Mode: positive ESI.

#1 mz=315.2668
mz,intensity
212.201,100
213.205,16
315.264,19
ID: Tentatively 2-[3-(decanoylamino)propyl-dimethylazaniumyl]acetate, CCCCCCCCCC(=O)NCCC[N+](C)(C)CC(=O)[O-] (C17H34N2O3, [M+H]+). Confidence 0.54. Retention 241 s.
Ranked candidates for C17H34N2O3 [M+H]+: 2-[3-(decanoylamino)propyl-dimethylazaniumyl]acetate, CCCCCCCCCC(=O)NCCC[N+](C)(C)CC(=O)[O-] (0.54) | other (0.46)
Peak assignments: 212.201 C13H26NO+ | 315.264 C17H35N2O3+ precursor

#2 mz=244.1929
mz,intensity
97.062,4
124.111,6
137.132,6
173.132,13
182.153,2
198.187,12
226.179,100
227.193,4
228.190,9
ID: Likely formula C13H25NO3 ([M+H]+, ion C13H26NO3+). This scan alone may not settle the call. Confidence 0.83. Retention 246 s.
Peak assignments: 124.111 C8H14N+ | 137.132 C10H17+ | 173.132 C13H17+ loss of H9NO3 | 198.187 C12H24NO+ loss of CH2O2 | 226.179 C13H24NO2+ loss of H2O

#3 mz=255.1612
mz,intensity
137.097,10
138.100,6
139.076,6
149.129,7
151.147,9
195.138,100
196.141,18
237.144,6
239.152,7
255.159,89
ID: Tentative formulas, best first: C14H23O4+ (score 0.37, explains 49%). Precursor loses C2H4O2 to 195.138. Retention 269 s.

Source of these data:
Sample origin: Homo sapiens
MS platform: maXis
Preparation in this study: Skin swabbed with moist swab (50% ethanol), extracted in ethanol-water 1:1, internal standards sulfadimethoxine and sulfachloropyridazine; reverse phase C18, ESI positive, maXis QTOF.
Sample metadata: method: C18 reverse phase, ESI positive, maXis; clinical group: healthy; material: facial skin swab; extract: ethanol-water 1:1
Study: Shiseido skin samples
Keywords: skin, beauty products
MassIVE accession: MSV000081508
